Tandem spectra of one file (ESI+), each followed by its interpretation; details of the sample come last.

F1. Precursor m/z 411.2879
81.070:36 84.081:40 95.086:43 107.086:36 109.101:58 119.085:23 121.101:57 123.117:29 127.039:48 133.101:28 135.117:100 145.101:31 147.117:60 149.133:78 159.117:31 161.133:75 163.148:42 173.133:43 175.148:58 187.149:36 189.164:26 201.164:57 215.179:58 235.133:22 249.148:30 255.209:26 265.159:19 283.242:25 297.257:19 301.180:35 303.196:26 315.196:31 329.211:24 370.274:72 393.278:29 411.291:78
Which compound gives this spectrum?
Precursor loses H2O to 393.278. Fragments with one fitting formula: 173.133 C13H17+, 163.148 C12H19+, 161.133 C12H17+, 159.117 C12H15+, 149.133 C11H17+, 147.117 C11H15+, 145.101 C11H13+, 135.117 C10H15+, 133.101 C10H13+, 127.039 C6H7O3+, 123.117 C9H15+, 121.101 C9H13+, 119.085 C9H11+, 109.101 C8H13+, 107.086 C8H11+, 95.086 C7H11+, 84.081 C5H10N+, 81.070 C6H9+. Often a marker: 84.081 (lysine or pipecolate immonium); isomers are possible. No formula scored well. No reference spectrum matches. It comes off at 6.3 min.

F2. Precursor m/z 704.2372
128.107:98[C7H14NO+] 531.148:17[C32H29Cl2O3+] 590.161:100[C32H30Cl2N3O4+]
Best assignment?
Best ion formula, uncertain: C37H40Cl2N5O5+. Class: Carboxylic acids and derivatives. Confidence 0.74. It comes off at 5.2 min.
Chance of each structure for C37H39Cl2N5O5 [M+H]+: COc1nc(-c2cccc(-c3ccnc(-c4ccc5c(c4)CCCC5NCC4CCC(=O)N4)c3Cl)c2Cl)ccc1CNC(CCO)C(=O)O 0.47 | COc1nc(-c2cccc(-c3cccc(-c4ccc(CN5CCCCC5C(=O)O)c(OC)n4)c3Cl)c2Cl)ccc1CNCC1CCC(=O)N1 0.07 | other 0.46

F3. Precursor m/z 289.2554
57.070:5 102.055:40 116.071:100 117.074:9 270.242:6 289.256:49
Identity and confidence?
Likely 2-(dodecylamino)-3-hydroxybutanoic acid, CCCCCCCCCCCCNC(C(=O)O)C(C)O or a close isomer (C16H33NO3, [M+H]+). What was isolated is the M+1 isotope of that ion. Confidence 0.73. It comes off at 5.4 min.

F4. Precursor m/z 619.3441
148.073:15[C7H11NNaO+] 202.084:81[C10H13NNaO2+] 315.167:100 327.167:14
What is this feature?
[M+Na]+ of C33H48N4O6, probably Stercobilinogen, CCC1C(=O)NC(Cc2[nH]c(Cc3[nH]c(CC4NC(=O)C(C)C4CC)c(C)c3CCC(=O)O)c(CCC(=O)O)c2C)C1C. Confidence 0.77. It comes off at 5.8 min.
Chance of each structure for C33H48N4O6 [M+Na]+: Stercobilinogen, CCC1C(=O)NC(Cc2[nH]c(Cc3[nH]c(CC4NC(=O)C(C)C4CC)c(C)c3CCC(=O)O)c(CCC(=O)O)c2C)C1C 0.77 | other 0.23

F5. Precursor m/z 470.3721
95.060:8[C5H7N2+] 112.087:12[C5H10N3+] 452.363:10[C29H46N3O+ (loss of H2O)] 470.374:100[precursor]
Best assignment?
Likely formula C29H47N3O2 ([M+H]+, ion C29H48N3O2+). Class: Steroids and steroid derivatives. Confidence 0.73. It comes off at 5.4 min.

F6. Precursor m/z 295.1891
67.054:9[C5H7+] 69.070:7[C5H9+] 71.086:9[C5H11+] 79.054:5[C6H7+] 81.070:26[C6H9+] 83.086:9[C6H11+] 93.070:8[C7H9+] 95.086:19[C7H11+] 99.081:8[C6H11O+] 107.086:19[C8H11+] 109.101:11[C8H13+] 111.044:7[C6H7O2+] 115.087:9 121.101:11[C9H13+] 123.044:100[C7H7O2+] 123.117:6[C9H15+] 125.096:8[C8H13O+] 130.861:5 133.102:5[C10H13+] 135.117:10[C10H15+] 137.060:77[C8H9O2+] 145.101:6[C11H13+] 147.117:8[C11H15+] 149.132:5[C11H17+] 151.112:7[C10H15O+] 163.075:20[C10H11O2+] 163.112:8[C11H15O+] 168.007:5 212.976:39 215.180:5[C16H23+ (loss of CH4O4)] 229.940:5 230.987:24 243.174:5 249.185:7[C16H25O2+ (loss of CH2O2)] 277.180:28[C17H25O3+ (loss of H2O)] 277.216:25
Best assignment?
Likely formula C17H26O4 ([M+H]+, ion C17H27O4+). Confidence 0.86. It comes off at 5.6 min.
Chance of each structure for C17H26O4 [M+H]+: O=C(O)CCCCCCCCCCc1cc(O)cc(O)c1 (in silico) 0.17 | 11-(3,4-dihydroxyphenyl)undecanoic acid, O=C(O)CCCCCCCCCCc1ccc(O)c(O)c1 0.08 | other 0.75

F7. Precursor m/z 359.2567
81.070:13[C6H9+] 83.086:9[C6H11+] 95.085:12[C7H11+] 97.065:15[C6H9O+] 107.085:14[C8H11+] 109.065:14[C7H9O+] 109.101:9[C8H13+] 115.086:14 121.101:4[C9H13+] 133.101:8[C10H13+] 135.117:9[C10H15+] 145.102:5[C11H13+] 147.117:11[C11H15+] 159.117:12[C12H15+] 161.132:12[C12H17+] 171.117:16[C13H15+] 185.132:8[C14H17+] 187.149:5[C14H19+] 199.148:5[C15H19+] 213.127:13[C15H17O+] 213.163:10[C16H21+] 231.138:14[C15H19O2+] 233.153:9[C15H21O2+] 245.154:5[C16H21O2+] 247.169:9[C16H23O2+] 279.211:8[C21H27+ (loss of C2H8O3)] 281.226:11[C21H29+ (loss of C2H6O3)] 295.205:12[C21H27O+ (loss of C2H8O2)] 305.225:13[C23H29+ (loss of 3 H2O)] 313.215:28[C21H29O2+ (loss of C2H6O)] 318.205:22 323.235:16 341.247:100[C23H33O2+ (loss of H2O)] 359.259:7[precursor]
Which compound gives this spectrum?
[M+H-2H2O]+ of C23H38O5, probably Norcholic acid, CC(CC(=O)O)C1CCC2C3C(O)CC4CC(O)CCC4(C)C3CC(O)C12C. Class: Steroids and steroid derivatives. Confidence 0.75. It comes off at 5.2 min.
Chance of each structure for C23H38O5 [M+H-2H2O]+: Norcholic acid, CC(CC(=O)O)C1CCC2C3C(O)CC4CC(O)CCC4(C)C3CC(O)C12C 0.75 | Noravicholic acid, CC(CC(=O)O)C1C(O)CC2C3C(O)CC4CC(O)CCC4(C)C3CCC21C 0.05 | other 0.20

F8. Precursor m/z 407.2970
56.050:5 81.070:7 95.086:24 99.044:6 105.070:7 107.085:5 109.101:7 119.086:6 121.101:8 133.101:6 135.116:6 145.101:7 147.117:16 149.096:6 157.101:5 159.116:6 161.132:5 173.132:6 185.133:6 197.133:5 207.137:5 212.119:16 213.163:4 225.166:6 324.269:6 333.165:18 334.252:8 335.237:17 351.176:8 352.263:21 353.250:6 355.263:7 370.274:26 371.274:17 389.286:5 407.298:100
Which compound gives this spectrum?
Fragments with one fitting formula: 173.132 C13H17+, 161.132 C12H17+, 159.116 C12H15+, 157.101 C12H13+, 149.096 C10H13O+, 147.117 C11H15+, 145.101 C11H13+, 133.101 C10H13+, 121.101 C9H13+, 119.086 C9H11+, 109.101 C8H13+, 107.085 C8H11+, 105.070 C8H9+, 99.044 C5H7O2+, 95.086 C7H11+, 81.070 C6H9+, 56.050 C3H6N+. No formula scored well. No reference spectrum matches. It comes off at 5.8 min.

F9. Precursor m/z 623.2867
126.091:6[C7H12NO+] 150.091:45[C9H12NO+] 166.069:13[C9H12NS+] 168.102:9[C9H14NO2+] 180.102:5[C10H14NO2+] 210.058:11[C10H12NO2S+] 229.134:11[C14H17N2O+] 233.165:6[C14H21N2O+] 271.144:49 275.175:46[C16H23N2O2+] 289.101:30 289.153:19 293.185:6[C16H25N2O3+] 331.111:100
Annotation?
Best ion formula, uncertain: C33H43N4O6S+. Confidence 0.65. It comes off at 5.4 min.

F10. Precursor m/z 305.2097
81.070:21[C6H9+] 83.086:7[C6H11+] 105.070:7[C8H9+] 107.086:6[C8H11+] 109.101:5[C8H13+] 113.060:19[C6H9O2+] 126.091:4 147.117:68[C11H15+] 149.097:14[C10H13O+] 161.133:4[C12H17+] 180.102:100 211.149:6[C16H19+ (loss of C3H10O3)] 223.006:4 227.180:7[C17H23+ (loss of C2H6O3)] 251.181:8 269.191:22[C19H25O+ (loss of 2 H2O)] 287.201:28[C19H27O2+ (loss of H2O)] 305.210:54[precursor]
Identity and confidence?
Likely formula C19H28O3 ([M+H]+, ion C19H29O3+). Confidence 0.89. It comes off at 5.4 min.
Chance of each structure for C19H28O3 [M+H]+: CC12C(=O)CCC1C1CCC3CC(O)CCC3(C)C1CC2=O 0.15 | 11-Ketoandrosterone, CC12CC(=O)C3C(CCC4CC(O)CCC43C)C1CCC2=O 0.14 | 7a hydroxy dhea, CC12CCC3C(C(O)C=C4CC(O)CCC43C)C1CCC2=O 0.12 | 1,2,4,5-Tetrahydrotestolactone, CC12CCC3C(CCC4CC(=O)CCC43C)C1CCC(=O)O2 0.07 | 3a,16a-Dihydroxyandrostenone, CC12CCC3C(CCC4CC(O)=CC(=O)C43C)C1CC(O)C2 0.07 | other 0.45

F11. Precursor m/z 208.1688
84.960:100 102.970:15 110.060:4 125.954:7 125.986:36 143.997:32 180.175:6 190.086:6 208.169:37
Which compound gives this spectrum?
The ion is C13H22NO+. This ion alone may not settle the call. Much of the strong signal is not assigned to this ion. It comes off at 5.3 min.

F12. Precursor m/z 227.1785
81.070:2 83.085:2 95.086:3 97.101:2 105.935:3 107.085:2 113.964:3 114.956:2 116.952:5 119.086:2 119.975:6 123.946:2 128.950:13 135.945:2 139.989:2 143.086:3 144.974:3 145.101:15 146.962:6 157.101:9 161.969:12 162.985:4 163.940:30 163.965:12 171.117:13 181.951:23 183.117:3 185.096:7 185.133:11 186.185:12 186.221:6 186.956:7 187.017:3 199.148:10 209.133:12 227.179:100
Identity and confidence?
Best ion formula, uncertain: C17H23+. The call may need more than this one scan. It comes off at 6.2 min.

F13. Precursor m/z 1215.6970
148.073:6[C7H11NNaO+] 202.084:52 315.168:100 327.168:26 333.166:8 351.177:4 440.239:11 494.250:9 619.338:17
What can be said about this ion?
Best ion formula, uncertain: C66H96N8NaO12+. Class: Tetrapyrroles and derivatives. Confidence 0.88. It comes off at 5.8 min.
Chance of each structure for C33H48N4O6 [2M+Na]+: Stercobilinogen, CCC1C(=O)NC(Cc2[nH]c(Cc3[nH]c(CC4NC(=O)C(C)C4CC)c(C)c3CCC(=O)O)c(CCC(=O)O)c2C)C1C 0.30 | other 0.70

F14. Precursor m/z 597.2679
120.081:11[C8H10N+] 146.060:18[C9H8NO+] 148.076:52[C9H10NO+] 164.071:16[C9H10NO2+] 166.086:16[C9H12NO2+] 180.102:100[C10H14NO2+] 181.105:27 239.117:12[C15H15N2O+] 241.133:5[C15H17N2O+] 250.110:5 251.118:9[C16H15N2O+] 253.133:72[C16H17N2O+] 255.149:14[C16H19N2O+] 257.128:4[C15H17N2O2+] 257.164:5 265.133:73[C17H17N2O+] 281.128:44[C17H17N2O2+] 299.138:8[C17H19N2O3+] 304.174:4 358.191:15[C23H24N3O+] 385.175:23[C21H25N2O5+] 387.193:9[C21H27N2O5+] 388.201:10[C24H26N3O2+] 400.202:63[C25H26N3O2+] 444.191:4[C26H26N3O4+] 471.268:11[C33H33N3+•]
Annotation?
Best ion formula, uncertain: C34H37N4O6+. Class: Tetrapyrroles and derivatives. Confidence 0.89. It comes off at 5.7 min.

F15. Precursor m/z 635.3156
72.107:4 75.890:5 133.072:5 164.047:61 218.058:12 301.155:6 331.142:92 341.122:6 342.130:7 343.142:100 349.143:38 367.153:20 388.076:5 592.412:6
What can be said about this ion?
Formula candidates: C32H47N2O11+ (score 0.10, explains 85%). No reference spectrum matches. It comes off at 5.8 min.

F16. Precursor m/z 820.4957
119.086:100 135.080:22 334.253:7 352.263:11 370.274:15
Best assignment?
Fragments with one fitting formula: 135.080 C9H11O+, 119.086 C9H11+. No formula scored well. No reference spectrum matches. It comes off at 6.3 min.

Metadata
Organism: Hyaena hyaena
Acquired on: Q Exactive
Extract: 50% methanol
Material: feces
Method: LC-MS/MS, Q Exactive, DDA
Data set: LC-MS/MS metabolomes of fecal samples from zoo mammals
